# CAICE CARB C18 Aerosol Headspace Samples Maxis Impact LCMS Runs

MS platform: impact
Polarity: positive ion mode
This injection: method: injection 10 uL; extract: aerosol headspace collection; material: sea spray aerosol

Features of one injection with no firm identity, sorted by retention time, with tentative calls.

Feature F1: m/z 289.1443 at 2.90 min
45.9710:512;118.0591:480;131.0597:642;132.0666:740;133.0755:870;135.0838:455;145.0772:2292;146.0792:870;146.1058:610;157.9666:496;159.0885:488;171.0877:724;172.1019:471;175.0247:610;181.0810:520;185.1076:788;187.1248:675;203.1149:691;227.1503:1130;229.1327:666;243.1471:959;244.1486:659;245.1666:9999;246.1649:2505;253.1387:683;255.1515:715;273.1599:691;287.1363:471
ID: Ion formula probably C18H17N4+. Another ion of the same compound would help confirm this. Much of the strong signal is not assigned to this ion.

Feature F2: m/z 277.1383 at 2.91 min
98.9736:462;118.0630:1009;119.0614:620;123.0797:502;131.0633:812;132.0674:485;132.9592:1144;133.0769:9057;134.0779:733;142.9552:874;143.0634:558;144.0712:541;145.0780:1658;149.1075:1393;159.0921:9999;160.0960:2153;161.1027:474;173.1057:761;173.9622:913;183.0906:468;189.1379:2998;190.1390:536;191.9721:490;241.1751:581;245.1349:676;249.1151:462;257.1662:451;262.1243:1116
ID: Tentative formulas, best first: C11H21N2O6+ (55% of fragment height).

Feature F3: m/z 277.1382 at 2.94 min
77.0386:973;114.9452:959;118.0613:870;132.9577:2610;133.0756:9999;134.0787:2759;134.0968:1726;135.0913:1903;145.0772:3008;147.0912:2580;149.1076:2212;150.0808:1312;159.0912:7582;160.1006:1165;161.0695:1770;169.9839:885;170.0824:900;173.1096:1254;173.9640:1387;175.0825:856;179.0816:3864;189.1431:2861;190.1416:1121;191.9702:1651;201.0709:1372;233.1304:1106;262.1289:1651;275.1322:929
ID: Tentative formulas, best first: C11H21N2O6+ (65% of fragment height).

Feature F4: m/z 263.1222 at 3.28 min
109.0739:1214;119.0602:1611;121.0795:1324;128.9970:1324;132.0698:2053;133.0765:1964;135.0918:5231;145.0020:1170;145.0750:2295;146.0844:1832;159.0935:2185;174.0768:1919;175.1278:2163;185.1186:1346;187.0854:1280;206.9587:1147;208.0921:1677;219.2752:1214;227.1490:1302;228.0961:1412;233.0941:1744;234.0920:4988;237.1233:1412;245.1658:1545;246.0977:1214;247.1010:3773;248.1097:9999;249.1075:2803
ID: Tentative formulas, best first: C14H19N2OS+ (80% of fragment height). Mass differences fit NH3 to 246.0977.

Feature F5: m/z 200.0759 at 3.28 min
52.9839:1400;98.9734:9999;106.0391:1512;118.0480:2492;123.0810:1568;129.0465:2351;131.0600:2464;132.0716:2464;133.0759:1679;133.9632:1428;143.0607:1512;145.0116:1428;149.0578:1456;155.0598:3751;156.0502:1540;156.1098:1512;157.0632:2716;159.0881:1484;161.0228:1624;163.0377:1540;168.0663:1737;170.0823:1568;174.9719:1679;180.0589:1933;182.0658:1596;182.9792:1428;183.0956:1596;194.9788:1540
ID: Mass differences fit H2O to 182.0658.

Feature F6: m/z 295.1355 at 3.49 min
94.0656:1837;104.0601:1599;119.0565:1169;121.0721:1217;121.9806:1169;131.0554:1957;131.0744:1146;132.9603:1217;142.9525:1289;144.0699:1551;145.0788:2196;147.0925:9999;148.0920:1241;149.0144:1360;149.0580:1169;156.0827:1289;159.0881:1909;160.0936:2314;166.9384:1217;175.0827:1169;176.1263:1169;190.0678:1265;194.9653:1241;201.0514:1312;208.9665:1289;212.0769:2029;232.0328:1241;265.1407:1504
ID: Small ions: 94.0656 C6H8N+.

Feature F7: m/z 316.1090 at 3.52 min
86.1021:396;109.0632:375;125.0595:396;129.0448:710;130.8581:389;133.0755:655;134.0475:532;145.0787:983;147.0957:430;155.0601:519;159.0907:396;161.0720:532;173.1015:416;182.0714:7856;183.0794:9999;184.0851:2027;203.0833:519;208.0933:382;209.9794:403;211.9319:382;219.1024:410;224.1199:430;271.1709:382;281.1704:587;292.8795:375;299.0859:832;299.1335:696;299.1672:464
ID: Tentative formulas, best first: C16H18N3O2S+ (82% of fragment height). The first would be C16H17N3O2S as [M+H]+. Under C16H18N3O2S+: main product ions: 299.0859 C16H15N2O2S+, 183.0794 C13H11O+, 182.0714 C11H8N3+, 161.0720 C9H9N2O+, 155.0601 C10H7N2+, 145.0787 C6H13N2S+, 133.0755 C8H9N2+, 129.0448 C8H5N2+.

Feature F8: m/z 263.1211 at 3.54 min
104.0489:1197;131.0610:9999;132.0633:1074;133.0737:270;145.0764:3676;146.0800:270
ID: Ion formula probably C14H19N2OS+.
Fragment ions: 145.0764 C9H9N2+; 104.0489 C7H6N+

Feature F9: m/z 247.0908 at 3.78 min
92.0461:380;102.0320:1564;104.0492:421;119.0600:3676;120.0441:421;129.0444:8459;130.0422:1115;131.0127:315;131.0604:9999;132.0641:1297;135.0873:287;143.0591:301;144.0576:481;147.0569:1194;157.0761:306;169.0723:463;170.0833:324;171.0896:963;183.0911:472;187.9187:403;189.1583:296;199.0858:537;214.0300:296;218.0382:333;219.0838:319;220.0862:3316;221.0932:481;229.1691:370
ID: Tentative formulas, best first: C9H15N2O6+ (78% of fragment height); C13H15N2OS+ (66% of fragment height).

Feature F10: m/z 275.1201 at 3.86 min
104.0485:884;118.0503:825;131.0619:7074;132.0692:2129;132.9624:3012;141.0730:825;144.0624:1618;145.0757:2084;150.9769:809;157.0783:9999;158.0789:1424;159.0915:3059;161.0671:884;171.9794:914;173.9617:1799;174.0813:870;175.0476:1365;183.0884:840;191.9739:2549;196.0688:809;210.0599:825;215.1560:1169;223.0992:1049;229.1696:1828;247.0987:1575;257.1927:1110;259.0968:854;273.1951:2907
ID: Tentative formulas, best first: C15H19N2OS+ (43% of fragment height).

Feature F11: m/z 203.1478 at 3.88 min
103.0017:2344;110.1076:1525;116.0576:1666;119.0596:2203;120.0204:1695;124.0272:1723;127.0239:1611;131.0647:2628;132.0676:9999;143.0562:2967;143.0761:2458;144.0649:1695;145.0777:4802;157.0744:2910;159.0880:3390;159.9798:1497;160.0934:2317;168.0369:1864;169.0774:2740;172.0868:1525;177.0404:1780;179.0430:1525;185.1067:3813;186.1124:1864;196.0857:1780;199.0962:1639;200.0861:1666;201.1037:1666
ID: No confident match or formula.

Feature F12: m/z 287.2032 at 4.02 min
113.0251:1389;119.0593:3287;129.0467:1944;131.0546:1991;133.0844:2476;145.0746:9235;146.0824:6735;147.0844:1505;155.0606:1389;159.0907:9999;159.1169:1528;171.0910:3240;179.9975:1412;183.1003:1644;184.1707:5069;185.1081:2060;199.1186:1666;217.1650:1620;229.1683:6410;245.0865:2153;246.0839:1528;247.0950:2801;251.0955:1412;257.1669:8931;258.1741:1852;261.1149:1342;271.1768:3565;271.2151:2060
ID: No annotation.

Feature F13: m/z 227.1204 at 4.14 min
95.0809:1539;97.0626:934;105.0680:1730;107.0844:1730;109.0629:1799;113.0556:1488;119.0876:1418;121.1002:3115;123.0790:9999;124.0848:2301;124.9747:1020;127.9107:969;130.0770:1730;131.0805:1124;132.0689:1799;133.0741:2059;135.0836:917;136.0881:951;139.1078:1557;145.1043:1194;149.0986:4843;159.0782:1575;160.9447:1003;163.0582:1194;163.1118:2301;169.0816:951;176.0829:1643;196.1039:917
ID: Tentative formulas, best first: C11H19N2OS+ (65% of fragment height). Mass differences fit C5H8O4 to 95.0809.

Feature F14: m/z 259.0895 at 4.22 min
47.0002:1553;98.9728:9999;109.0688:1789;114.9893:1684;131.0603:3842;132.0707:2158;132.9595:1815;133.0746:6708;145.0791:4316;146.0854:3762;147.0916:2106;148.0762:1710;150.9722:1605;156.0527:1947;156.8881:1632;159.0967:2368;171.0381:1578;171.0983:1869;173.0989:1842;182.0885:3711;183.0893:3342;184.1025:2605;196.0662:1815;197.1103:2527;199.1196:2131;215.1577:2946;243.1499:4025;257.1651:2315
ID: Small ions: 171.0381 C6H7N2O4+.

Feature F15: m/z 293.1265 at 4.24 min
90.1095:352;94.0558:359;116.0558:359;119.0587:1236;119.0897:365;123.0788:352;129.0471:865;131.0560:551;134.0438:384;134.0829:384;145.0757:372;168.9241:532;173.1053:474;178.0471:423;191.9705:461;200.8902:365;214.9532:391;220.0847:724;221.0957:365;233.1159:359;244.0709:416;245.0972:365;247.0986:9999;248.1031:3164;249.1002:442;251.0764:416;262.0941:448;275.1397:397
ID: Ion formula probably C18H17N2O2+.
Fragment ions: 173.1053 C11H13N2+; 119.0587 C7H7N2+

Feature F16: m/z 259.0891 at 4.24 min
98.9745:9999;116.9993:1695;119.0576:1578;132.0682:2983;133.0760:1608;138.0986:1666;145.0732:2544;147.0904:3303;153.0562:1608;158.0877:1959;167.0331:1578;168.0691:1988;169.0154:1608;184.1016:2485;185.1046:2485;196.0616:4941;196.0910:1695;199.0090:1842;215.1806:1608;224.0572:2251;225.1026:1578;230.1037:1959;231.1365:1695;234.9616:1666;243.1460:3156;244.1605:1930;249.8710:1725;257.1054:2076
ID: Mass differences fit H2S to 225.1026.

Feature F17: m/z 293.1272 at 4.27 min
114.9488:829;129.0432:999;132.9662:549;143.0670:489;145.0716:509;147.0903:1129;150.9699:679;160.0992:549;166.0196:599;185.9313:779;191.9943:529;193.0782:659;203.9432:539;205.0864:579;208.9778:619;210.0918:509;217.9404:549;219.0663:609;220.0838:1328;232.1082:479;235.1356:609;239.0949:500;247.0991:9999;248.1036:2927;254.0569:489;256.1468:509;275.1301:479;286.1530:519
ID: Ion C18H17N2O2+, likely [M+H]+ of C18H16N2O2; structure open.
Fragment ions: 210.0918 C14H12NO+ (loss of C4H5NO); 193.0782 C13H9N2+; 147.0903 C9H11N2+; 129.0432 C8H5N2+

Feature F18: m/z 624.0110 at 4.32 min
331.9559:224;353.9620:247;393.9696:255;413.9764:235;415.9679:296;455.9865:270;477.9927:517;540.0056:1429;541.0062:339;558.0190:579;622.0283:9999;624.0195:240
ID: Likely inorganic or metal-containing ion. A better scan would help confirm this.

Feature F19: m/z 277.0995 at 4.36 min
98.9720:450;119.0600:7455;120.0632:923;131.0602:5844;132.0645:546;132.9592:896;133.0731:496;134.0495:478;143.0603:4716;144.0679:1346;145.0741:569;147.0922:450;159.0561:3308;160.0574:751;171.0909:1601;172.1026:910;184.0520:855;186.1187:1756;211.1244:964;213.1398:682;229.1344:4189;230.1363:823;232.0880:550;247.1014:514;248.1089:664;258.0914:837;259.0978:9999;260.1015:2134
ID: Reads as calcium adduct ion (CaC16H17N2+).
